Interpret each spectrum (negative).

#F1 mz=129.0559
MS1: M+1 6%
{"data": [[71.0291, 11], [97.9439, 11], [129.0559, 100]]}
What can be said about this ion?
The ion is C6H9O3-. A better scan would help confirm this. Elutes at 1.7 min. Energy setting: 77.

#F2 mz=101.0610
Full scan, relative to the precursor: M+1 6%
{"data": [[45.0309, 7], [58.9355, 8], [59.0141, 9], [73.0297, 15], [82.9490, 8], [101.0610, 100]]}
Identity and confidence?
C5H9O2-; most likely C5H10O2 as [M-H]-. No structure assigned. Estimated probability 0.81. Elutes at 1.7 min. Energy setting: 77.
Structure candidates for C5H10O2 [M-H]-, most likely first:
2-methylcyclobutane-1,1-diol, CC1CCC1(O)O: 0.20
Ethyl propionate, CCOC(=O)CC: 0.05
none of these: 0.75
Peak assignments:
101.0610 precursor
73.0297 C3H5O2- loss of C2H4
59.0141 C2H3O2- loss of C3H6

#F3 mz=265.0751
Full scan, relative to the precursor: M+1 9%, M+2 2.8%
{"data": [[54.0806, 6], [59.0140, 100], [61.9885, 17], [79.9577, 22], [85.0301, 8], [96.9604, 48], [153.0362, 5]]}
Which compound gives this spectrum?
Tentative composition C10H17O6S-. A better scan would help confirm this. Estimated probability 0.89. Elutes at 1.8 min. Energy setting: 77.
Peak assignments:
96.9604 HO4S-
85.0301 C4H5O2-
59.0140 C2H3O2-

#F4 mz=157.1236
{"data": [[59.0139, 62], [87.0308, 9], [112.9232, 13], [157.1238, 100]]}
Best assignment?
C9H17O2-; most likely C9H18O2 as [M-H]-. No structure assigned. Estimated probability 0.81. The spectrum may be mixed. Elutes at 1.8 min. Energy setting: 77.
Structure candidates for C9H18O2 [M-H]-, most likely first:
Heptyl acetate, CCCCCCCOC(C)=O: 0.28
none of these: 0.72
Peak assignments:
157.1238 precursor
59.0139 C2H3O2- loss of C7H14

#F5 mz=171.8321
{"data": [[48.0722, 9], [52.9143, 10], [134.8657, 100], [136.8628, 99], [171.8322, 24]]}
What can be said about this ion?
Likely inorganic or metal-containing ion. Estimated probability 0.65. Elutes at 1.8 min. Energy setting: 77.

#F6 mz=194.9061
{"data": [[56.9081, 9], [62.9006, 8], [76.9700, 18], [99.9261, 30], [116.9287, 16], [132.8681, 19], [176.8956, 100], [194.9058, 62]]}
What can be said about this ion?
Likely inorganic or metal-containing ion. Estimated probability 0.80. Elutes at 1.8 min. Energy setting: 77.

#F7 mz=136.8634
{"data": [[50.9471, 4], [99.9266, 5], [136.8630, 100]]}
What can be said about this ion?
Likely inorganic or metal-containing ion. A better scan would help confirm this. Estimated probability 0.78. The spectrum may be mixed. Elutes at 1.8 min. Energy setting: 77.

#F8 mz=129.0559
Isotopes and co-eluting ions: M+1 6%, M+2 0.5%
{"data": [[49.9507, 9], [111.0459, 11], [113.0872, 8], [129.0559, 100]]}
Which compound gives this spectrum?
The ion is C6H9O3-. Elutes at 1.8 min. Energy setting: 77.

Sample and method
Organism or sample type: Escherichia coli
Mass spectrometer: Thermo Orbitrap Exploris 240
Preparation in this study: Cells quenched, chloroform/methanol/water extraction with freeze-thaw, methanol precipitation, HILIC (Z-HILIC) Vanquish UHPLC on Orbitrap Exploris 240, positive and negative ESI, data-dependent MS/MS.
Material: bacterial cell pellet
Dose: 4x MIC
Time: 2 h
Strain: clinical isolate
Study: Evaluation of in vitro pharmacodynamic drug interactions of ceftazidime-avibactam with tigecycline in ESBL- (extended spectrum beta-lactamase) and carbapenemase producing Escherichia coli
